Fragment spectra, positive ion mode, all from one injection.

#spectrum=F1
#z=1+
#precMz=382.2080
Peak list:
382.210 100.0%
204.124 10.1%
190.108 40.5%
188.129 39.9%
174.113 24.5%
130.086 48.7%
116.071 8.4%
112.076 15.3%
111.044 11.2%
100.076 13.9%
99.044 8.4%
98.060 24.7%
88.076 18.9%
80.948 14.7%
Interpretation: Formula candidates: C16H32NO9+ (95% of fragment height). Under C16H32NO9+: fragments: 204.124 C9H18NO4+, 190.108 C8H16NO4+, 188.129 C9H18NO3+, 174.113 C8H16NO3+, 111.044 C6H7O2+, 99.044 C5H7O2+. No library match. Elutes at 42 s.

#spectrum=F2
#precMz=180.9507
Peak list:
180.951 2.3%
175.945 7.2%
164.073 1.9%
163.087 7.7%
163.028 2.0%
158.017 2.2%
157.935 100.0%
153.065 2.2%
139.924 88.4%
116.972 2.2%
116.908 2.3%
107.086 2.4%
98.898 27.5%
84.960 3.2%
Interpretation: Reads as inorganic or metal-containing ion. (p = 0.80). Elutes at 44 s.

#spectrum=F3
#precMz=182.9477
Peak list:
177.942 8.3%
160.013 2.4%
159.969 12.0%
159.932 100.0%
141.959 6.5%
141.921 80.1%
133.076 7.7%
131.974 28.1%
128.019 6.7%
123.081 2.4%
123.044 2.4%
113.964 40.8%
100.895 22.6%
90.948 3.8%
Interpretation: Reads as inorganic or metal-containing ion. (p = 0.80). Elutes at 45 s.

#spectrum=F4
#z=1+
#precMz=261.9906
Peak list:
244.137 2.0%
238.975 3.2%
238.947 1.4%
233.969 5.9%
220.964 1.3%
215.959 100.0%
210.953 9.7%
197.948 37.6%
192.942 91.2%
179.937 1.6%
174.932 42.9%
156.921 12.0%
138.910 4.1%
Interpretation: Reads as inorganic or metal-containing ion. (p = 0.65). Elutes at 45 s.

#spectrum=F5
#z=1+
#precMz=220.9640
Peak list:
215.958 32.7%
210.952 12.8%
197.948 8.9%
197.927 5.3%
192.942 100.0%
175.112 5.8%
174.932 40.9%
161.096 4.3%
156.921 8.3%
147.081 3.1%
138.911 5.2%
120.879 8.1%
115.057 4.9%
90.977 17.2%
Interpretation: Reads as inorganic or metal-containing ion. (p = 0.80). Elutes at 46 s.

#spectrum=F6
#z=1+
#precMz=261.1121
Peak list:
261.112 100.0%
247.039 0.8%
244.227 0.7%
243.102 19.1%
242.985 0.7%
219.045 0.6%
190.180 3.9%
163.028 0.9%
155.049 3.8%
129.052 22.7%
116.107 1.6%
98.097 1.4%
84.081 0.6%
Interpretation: Ion formula probably C15H17O4+. This ion alone may not settle the call. Elutes at 51 s.

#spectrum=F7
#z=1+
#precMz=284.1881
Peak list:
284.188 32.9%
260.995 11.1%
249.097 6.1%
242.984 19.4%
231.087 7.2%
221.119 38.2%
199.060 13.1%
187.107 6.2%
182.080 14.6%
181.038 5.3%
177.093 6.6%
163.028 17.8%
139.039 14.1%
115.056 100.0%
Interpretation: No confident formula. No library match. Elutes at 53 s.

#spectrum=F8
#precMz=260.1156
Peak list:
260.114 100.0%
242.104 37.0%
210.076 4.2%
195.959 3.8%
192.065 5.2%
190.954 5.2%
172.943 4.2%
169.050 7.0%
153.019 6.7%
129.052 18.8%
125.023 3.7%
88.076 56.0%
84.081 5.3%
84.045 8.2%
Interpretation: Fragments with one fitting formula: 88.076 C4H10NO+, 84.081 C5H10N+, 84.045 C4H6NO+. No confident formula. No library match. Elutes at 53 s.

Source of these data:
Source given for the study: environmental samples
MS platform: Q Exactive
Extract: solid phase extraction (PPL), methanol
Setting: Station M
Method: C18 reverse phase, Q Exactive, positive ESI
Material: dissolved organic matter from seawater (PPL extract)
Title: Lab ETNP 2017 and 2018
Keywords: DOM, marine metabolomes
Repository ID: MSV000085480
